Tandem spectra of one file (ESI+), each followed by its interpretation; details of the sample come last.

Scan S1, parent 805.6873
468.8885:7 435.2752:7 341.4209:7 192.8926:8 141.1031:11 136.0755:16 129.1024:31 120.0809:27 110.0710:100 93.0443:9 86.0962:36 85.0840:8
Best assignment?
Small ions: 136.0755 C8H10NO+, 129.1024 C6H13N2O+, 120.0809 C8H10N+, 110.0710 C5H8N3+, 93.0443 C5H5N2+, 86.0962 C5H12N+. Often a marker: 136.0755 (tyrosine immonium), 120.0809 (phenylalanine immonium), 110.0710 (histidine immonium); isomers are possible. Formula: undetermined. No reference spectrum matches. The spectrum may be mixed. tR 921 s. Energy setting: 50.

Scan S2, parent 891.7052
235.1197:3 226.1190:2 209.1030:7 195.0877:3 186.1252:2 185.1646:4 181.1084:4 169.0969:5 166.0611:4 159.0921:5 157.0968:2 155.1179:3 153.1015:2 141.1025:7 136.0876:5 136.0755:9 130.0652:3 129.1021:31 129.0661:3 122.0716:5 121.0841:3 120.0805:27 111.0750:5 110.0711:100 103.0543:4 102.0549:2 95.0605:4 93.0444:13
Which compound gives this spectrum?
Small ions: 141.1025 C7H13N2O+, 136.0755 C8H10NO+, 129.1021 C6H13N2O+, 120.0805 C8H10N+, 110.0711 C5H8N3+, 93.0444 C5H5N2+. Often a marker: 120.0805 (phenylalanine immonium), 110.0711 (histidine immonium); isomers are possible. Formula: undetermined. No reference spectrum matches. The spectrum may be mixed. tR 919 s. Energy setting: 50.

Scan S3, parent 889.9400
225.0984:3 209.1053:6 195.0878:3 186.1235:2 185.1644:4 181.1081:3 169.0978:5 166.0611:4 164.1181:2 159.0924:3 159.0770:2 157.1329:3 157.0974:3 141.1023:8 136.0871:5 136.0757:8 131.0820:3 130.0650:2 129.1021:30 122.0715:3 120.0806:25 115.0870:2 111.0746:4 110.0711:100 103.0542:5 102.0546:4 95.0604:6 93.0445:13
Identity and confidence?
Small ions: 141.1023 C7H13N2O+, 136.0757 C8H10NO+, 129.1021 C6H13N2O+, 120.0806 C8H10N+, 110.0711 C5H8N3+, 95.0604 C5H7N2+, 93.0445 C5H5N2+. Often a marker: 120.0806 (phenylalanine immonium), 110.0711 (histidine immonium); isomers are possible. Formula: undetermined. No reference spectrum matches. The spectrum may be mixed. tR 919 s. Energy setting: 50.

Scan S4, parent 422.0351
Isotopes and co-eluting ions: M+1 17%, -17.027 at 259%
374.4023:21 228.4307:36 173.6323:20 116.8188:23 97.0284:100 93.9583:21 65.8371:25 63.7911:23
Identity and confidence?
[M+NH4]+ of C9H14N2O12P2; a weak lead is Uridine 5'-diphosphate, O=c1ccn(C2OC(COP(=O)(O)OP(=O)(O)O)C(O)C2O)c(=O)[nH]1 or something close to it. Much of the strong signal is not assigned to this ion. tR 919 s. Energy setting: 50.

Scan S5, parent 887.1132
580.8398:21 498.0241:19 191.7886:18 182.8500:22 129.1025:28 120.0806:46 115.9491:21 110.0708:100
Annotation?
Small ions: 129.1025 C6H13N2O+, 120.0806 C8H10N+, 110.0708 C5H8N3+. Often a marker: 120.0806 (phenylalanine immonium), 110.0708 (histidine immonium); isomers are possible. Formula: undetermined. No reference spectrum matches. The spectrum may be mixed. tR 919 s. Energy setting: 50.

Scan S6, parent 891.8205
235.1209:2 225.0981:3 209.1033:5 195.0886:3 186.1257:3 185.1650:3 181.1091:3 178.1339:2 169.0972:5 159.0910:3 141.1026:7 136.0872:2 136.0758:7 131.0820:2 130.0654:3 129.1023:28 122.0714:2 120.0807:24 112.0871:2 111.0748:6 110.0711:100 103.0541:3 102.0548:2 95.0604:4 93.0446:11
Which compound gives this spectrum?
Small ions: 169.0972 C8H13N2O2+, 136.0758 C8H10NO+, 129.1023 C6H13N2O+, 120.0807 C8H10N+, 110.0711 C5H8N3+, 93.0446 C5H5N2+. Often a marker: 120.0807 (phenylalanine immonium), 110.0711 (histidine immonium); isomers are possible. Formula: undetermined. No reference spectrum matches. The spectrum may be mixed. tR 921 s. Energy setting: 50.

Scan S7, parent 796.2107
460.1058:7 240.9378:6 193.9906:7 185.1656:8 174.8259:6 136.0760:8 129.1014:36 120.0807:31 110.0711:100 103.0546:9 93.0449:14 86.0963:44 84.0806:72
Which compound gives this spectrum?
Small ions: 120.0807 C8H10N+, 110.0711 C5H8N3+, 93.0449 C5H5N2+, 86.0963 C5H12N+, 84.0806 C5H10N+. Often a marker: 120.0807 (phenylalanine immonium), 110.0711 (histidine immonium), 86.0963 (leucine or isoleucine immonium); isomers are possible. Formula: undetermined. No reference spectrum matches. The spectrum may be mixed. tR 919 s. Energy setting: 50.

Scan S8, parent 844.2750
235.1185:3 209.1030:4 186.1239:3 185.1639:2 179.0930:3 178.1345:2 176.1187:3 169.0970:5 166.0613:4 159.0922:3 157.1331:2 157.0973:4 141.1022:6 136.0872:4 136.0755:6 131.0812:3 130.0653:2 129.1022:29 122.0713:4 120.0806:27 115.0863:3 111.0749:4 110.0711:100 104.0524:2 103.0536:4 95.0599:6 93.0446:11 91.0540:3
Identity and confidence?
Small ions: 169.0970 C8H13N2O2+, 141.1022 C7H13N2O+, 136.0755 C8H10NO+, 129.1022 C6H13N2O+, 120.0806 C8H10N+, 110.0711 C5H8N3+, 95.0599 C5H7N2+, 93.0446 C5H5N2+. Often a marker: 120.0806 (phenylalanine immonium), 110.0711 (histidine immonium); isomers are possible. Formula: undetermined. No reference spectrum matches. The spectrum may be mixed. tR 920 s. Energy setting: 50.

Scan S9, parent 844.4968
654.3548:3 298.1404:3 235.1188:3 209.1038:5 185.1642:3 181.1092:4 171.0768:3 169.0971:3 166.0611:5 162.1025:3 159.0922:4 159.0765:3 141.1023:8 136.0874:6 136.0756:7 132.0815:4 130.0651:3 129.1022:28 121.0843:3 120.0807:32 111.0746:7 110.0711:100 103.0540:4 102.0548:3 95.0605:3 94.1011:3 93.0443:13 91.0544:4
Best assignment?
Small ions: 141.1023 C7H13N2O+, 136.0756 C8H10NO+, 129.1022 C6H13N2O+, 120.0807 C8H10N+, 110.0711 C5H8N3+, 93.0443 C5H5N2+. Often a marker: 120.0807 (phenylalanine immonium), 110.0711 (histidine immonium); isomers are possible. Formula: undetermined. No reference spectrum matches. The spectrum may be mixed. tR 921 s. Energy setting: 50.

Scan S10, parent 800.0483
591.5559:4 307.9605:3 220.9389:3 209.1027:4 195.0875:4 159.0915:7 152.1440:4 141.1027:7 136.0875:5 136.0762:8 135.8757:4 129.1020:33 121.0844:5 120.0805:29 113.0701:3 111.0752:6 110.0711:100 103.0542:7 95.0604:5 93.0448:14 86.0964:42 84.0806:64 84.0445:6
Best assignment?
Small ions: 159.0915 C10H11N2+, 129.1020 C6H13N2O+, 120.0805 C8H10N+, 110.0711 C5H8N3+, 103.0542 C8H7+, 95.0604 C5H7N2+, 93.0448 C5H5N2+, 86.0964 C5H12N+, 84.0806 C5H10N+, 84.0445 C4H6NO+. Often a marker: 120.0805 (phenylalanine immonium), 110.0711 (histidine immonium), 86.0964 (leucine or isoleucine immonium); isomers are possible. Formula: undetermined. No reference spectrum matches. The spectrum may be mixed. tR 919 s. Energy setting: 50.

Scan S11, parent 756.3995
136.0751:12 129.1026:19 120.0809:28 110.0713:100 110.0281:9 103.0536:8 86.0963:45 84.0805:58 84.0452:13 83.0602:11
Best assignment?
Small ions: 136.0751 C8H10NO+, 120.0809 C8H10N+, 110.0713 C5H8N3+, 103.0536 C8H7+, 86.0963 C5H12N+, 84.0805 C5H10N+, 83.0602 C4H7N2+. Often a marker: 120.0809 (phenylalanine immonium), 110.0713 (histidine immonium), 86.0963 (leucine or isoleucine immonium); isomers are possible. Formula: undetermined. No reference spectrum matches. The spectrum may be mixed. tR 920 s. Energy setting: 50.

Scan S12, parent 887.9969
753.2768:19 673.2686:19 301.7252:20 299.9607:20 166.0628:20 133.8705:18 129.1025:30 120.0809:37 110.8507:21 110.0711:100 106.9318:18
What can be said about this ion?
Small ions: 129.1025 C6H13N2O+, 120.0809 C8H10N+, 110.0711 C5H8N3+. Often a marker: 120.0809 (phenylalanine immonium), 110.0711 (histidine immonium); isomers are possible. Formula: undetermined. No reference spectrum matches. The spectrum may be mixed. tR 920 s. Energy setting: 50.

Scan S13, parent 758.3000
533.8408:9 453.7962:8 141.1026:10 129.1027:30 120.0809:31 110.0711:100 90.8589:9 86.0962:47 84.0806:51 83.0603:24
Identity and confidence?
Small ions: 120.0809 C8H10N+, 110.0711 C5H8N3+, 86.0962 C5H12N+, 84.0806 C5H10N+, 83.0603 C4H7N2+. Often a marker: 120.0809 (phenylalanine immonium), 110.0711 (histidine immonium), 86.0962 (leucine or isoleucine immonium); isomers are possible. Formula: undetermined. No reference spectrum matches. The spectrum may be mixed. tR 922 s. Energy setting: 50.

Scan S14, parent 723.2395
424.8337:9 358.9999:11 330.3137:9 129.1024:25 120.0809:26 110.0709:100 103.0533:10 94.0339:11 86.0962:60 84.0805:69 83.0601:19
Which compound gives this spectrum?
Small ions: 129.1024 C6H13N2O+, 120.0809 C8H10N+, 110.0709 C5H8N3+, 86.0962 C5H12N+, 84.0805 C5H10N+, 83.0601 C4H7N2+. Often a marker: 120.0809 (phenylalanine immonium), 110.0709 (histidine immonium), 86.0962 (leucine or isoleucine immonium); isomers are possible. Formula: undetermined. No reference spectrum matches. The spectrum may be mixed. tR 921 s. Energy setting: 50.

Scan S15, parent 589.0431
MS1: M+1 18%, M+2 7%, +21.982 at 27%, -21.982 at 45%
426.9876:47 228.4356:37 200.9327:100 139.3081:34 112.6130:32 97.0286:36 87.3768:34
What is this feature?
Ion C15H24N2NaO17P2+, likely [M+Na]+ of C15H24N2O17P2; structure open. Much of the strong signal is not assigned to this ion. tR 919 s. Energy setting: 50.

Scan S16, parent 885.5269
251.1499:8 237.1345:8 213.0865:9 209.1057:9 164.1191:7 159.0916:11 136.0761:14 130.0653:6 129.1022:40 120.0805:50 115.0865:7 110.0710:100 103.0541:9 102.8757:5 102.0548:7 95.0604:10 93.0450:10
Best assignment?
Small ions: 159.0916 C10H11N2+, 130.0653 C9H8N+, 129.1022 C6H13N2O+, 120.0805 C8H10N+, 115.0865 C5H11N2O+, 110.0710 C5H8N3+, 103.0541 C8H7+, 102.0548 C4H8NO2+, 95.0604 C5H7N2+, 93.0450 C5H5N2+. Often a marker: 120.0805 (phenylalanine immonium), 110.0710 (histidine immonium); isomers are possible. Formula: undetermined. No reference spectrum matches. The spectrum may be mixed. tR 918 s. Energy setting: 50.

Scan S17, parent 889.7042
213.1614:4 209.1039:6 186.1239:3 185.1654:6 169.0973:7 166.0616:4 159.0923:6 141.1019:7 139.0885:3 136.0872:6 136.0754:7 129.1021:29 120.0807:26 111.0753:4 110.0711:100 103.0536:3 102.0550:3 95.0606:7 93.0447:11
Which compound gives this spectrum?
Small ions: 169.0973 C8H13N2O2+, 141.1019 C7H13N2O+, 136.0872 C7H10N3+, 136.0754 C8H10NO+, 129.1021 C6H13N2O+, 120.0807 C8H10N+, 110.0711 C5H8N3+, 95.0606 C5H7N2+, 93.0447 C5H5N2+. Often a marker: 120.0807 (phenylalanine immonium), 110.0711 (histidine immonium); isomers are possible. Formula: undetermined. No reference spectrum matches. The spectrum may be mixed. tR 920 s. Energy setting: 50.

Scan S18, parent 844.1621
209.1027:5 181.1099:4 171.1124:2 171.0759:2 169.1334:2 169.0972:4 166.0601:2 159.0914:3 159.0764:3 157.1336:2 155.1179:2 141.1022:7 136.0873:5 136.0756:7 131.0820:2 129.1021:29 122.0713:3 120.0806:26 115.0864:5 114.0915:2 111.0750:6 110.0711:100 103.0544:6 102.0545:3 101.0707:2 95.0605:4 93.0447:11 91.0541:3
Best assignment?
Small ions: 141.1022 C7H13N2O+, 136.0756 C8H10NO+, 129.1021 C6H13N2O+, 120.0806 C8H10N+, 110.0711 C5H8N3+, 103.0544 C8H7+, 93.0447 C5H5N2+. Often a marker: 120.0806 (phenylalanine immonium), 110.0711 (histidine immonium); isomers are possible. Formula: undetermined. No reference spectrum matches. The spectrum may be mixed. tR 918 s. Energy setting: 50.

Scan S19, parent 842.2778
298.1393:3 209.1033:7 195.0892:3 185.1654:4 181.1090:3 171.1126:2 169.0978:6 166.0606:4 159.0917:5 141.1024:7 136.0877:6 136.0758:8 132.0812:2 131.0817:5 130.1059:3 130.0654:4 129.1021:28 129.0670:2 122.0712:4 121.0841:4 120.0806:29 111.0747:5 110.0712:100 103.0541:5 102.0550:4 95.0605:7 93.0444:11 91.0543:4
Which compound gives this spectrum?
Small ions: 141.1024 C7H13N2O+, 136.0758 C8H10NO+, 129.1021 C6H13N2O+, 120.0806 C8H10N+, 110.0712 C5H8N3+, 95.0605 C5H7N2+, 93.0444 C5H5N2+. Often a marker: 120.0806 (phenylalanine immonium), 110.0712 (histidine immonium); isomers are possible. Formula: undetermined. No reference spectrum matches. The spectrum may be mixed. tR 921 s. Energy setting: 50.

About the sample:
Organism or sample type: Homo sapiens (uninfected)
Instrument: Thermo Orbitrap Exploris 240
Run details: health: uninfected; material: red blood cells; time: 8 h; dose: 41 µM; chromatography: HILIC; Atlantis Premier BEH Z-HILIC (100 x 2.1mm, 1.7um)
Study: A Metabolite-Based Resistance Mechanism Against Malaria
